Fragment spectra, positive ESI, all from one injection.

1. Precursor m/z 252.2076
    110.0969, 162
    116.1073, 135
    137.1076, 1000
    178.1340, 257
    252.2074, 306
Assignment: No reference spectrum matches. Ranked ion formulas (unconfirmed): C14H26N3O+ 0.82. If right, neutral C14H25N3O, [M+H]+. Under C14H26N3O+: fragment formulas: 178.1340 C10H16N3+, 137.1076 C8H13N2+, 116.1073 C6H14NO+, 110.0969 C7H12N+. Retention time: 3.5 min.

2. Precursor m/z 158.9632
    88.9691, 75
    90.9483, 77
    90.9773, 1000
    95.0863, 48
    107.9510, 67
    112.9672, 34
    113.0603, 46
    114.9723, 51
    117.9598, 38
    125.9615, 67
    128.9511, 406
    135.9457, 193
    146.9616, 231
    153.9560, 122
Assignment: Likely inorganic or metal-containing ion. Retention time: 0.6 min.

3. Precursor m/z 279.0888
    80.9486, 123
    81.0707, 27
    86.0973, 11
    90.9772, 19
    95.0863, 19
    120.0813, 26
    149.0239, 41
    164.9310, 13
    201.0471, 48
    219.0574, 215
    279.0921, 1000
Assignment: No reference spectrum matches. No confident formula. Low-mass fragments fit 120.0813 C8H10N+, 95.0863 C7H11+, 81.0707 C6H9+. Retention time: 2.3 min.

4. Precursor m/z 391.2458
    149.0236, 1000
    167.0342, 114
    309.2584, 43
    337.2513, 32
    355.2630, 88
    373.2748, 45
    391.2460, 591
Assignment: Ion C21H36NaO5+, likely [M+Na]+ of C21H36O5; structure open. Retention time: 9.0 min.
Peak assignments: 391.2460 C21H36NaO5+ precursor; 167.0342 C8H7O4+; 149.0236 C8H5O3+

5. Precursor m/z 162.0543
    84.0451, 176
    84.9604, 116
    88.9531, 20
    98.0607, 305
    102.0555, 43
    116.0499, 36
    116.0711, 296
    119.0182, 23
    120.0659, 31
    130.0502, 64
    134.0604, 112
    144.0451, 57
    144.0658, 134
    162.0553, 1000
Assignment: Ion C9H8NO2+, likely [M+H]+ of C9H7NO2; structure open. Retention time: 0.3 min.

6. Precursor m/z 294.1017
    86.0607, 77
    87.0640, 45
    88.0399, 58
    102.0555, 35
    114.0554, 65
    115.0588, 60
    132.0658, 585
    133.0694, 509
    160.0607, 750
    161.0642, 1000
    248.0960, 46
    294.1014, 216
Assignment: The ion is C10H17N2O8+. The selected precursor is its M+1 isotope peak. Retention time: 0.3 min.

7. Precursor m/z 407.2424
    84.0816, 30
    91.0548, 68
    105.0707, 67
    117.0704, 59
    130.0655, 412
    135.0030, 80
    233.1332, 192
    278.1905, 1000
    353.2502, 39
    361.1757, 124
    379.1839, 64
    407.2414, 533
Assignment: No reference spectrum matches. No confident formula. Low-mass fragments fit 130.0655 C9H8N+, 117.0704 C9H9+, 105.0707 C8H9+, 91.0548 C7H7+. Commonly read as 130.0655 (indole methylene), though other structures fit. Retention time: 7.8 min.

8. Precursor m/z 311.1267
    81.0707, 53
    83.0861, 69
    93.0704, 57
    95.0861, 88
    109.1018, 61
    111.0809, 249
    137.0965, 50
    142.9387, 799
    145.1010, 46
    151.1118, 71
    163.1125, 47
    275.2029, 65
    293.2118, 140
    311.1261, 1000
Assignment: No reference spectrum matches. No confident formula. Low-mass fragments fit 163.1125 C11H15O+, 137.0965 C9H13O+, 111.0809 C7H11O+, 109.1018 C8H13+, 95.0861 C7H11+, 93.0704 C7H9+, 83.0861 C6H11+, 81.0707 C6H9+. Retention time: 8.8 min.

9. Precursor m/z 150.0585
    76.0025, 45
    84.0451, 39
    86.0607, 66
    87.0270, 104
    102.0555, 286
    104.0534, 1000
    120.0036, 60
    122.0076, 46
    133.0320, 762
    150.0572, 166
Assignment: [M+H]+ of C5H11NO2S, probably Methionine, CSCCC(N)C(=O)O. Retention time: 0.3 min.
Peak assignments: 150.0572 C5H12NO2S+ precursor; 133.0320 C5H9O2S+ (NH3 lost); 104.0534 C4H10NS+ (CH2O2 lost); 102.0555 C4H8NO2+ (CH4S lost); 87.0270 C4H7S+ (CH5NO2 lost); 86.0607 C4H8NO+ (CH4OS lost)
Possible structures for C5H11NO2S [M+H]+ (probability): Methionine, CSCCC(N)C(=O)O 0.90; not listed 0.10

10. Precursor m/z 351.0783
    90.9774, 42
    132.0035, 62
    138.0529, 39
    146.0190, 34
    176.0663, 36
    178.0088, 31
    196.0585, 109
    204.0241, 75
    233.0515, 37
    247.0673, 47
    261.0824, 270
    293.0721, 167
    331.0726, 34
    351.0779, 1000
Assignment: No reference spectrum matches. No confident formula. Neutral losses: HF to 331.0726. Retention time: 0.5 min.

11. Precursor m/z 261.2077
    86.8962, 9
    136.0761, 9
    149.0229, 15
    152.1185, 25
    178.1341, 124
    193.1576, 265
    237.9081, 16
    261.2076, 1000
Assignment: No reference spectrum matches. Ranked ion formulas (unconfirmed): C15H25N4+ 0.75. If right, neutral C15H24N4, [M+H]+. Under C15H25N4+: peaks explained: 178.1341 C10H16N3+, 152.1185 C8H14N3+. Retention time: 3.4 min.

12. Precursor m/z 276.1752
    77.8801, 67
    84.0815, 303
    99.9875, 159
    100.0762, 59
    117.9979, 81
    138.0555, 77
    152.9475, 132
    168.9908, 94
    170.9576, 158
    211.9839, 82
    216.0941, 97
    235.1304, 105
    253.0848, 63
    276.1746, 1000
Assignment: [M+H]+ of C20H21N; a weak lead is cyclobenzaprine, CN(C)CCC=C1c2ccccc2C=Cc2ccccc21 or something close to it. Retention time: 5.8 min.

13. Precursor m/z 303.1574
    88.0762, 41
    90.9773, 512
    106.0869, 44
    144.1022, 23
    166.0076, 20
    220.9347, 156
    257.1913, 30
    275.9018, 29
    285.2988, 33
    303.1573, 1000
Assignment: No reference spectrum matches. No confident formula. Low-mass fragments fit 106.0869 C4H12NO2+, 88.0762 C4H10NO+. Retention time: 8.4 min.

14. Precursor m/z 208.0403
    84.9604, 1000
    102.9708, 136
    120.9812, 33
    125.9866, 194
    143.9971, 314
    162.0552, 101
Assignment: Likely calcium adduct ion: CaC7H10N3O2+. Retention time: 4.3 min.

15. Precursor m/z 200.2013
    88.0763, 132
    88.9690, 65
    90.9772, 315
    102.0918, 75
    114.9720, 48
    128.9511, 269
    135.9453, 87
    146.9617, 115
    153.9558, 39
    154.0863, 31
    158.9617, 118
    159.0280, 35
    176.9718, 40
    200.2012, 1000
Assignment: Best ion formula, uncertain: C12H26NO+. Retention time: 8.9 min.

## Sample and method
Source: Mus musculus
MS platform: Q Exactive
Preparation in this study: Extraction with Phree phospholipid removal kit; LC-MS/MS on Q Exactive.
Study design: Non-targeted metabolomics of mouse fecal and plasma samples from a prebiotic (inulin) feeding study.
Material: plasma
Treatment: inulin prebiotic
Extract: Phree phospholipid removal kit
Dataset: Plasma and Fecal Samples
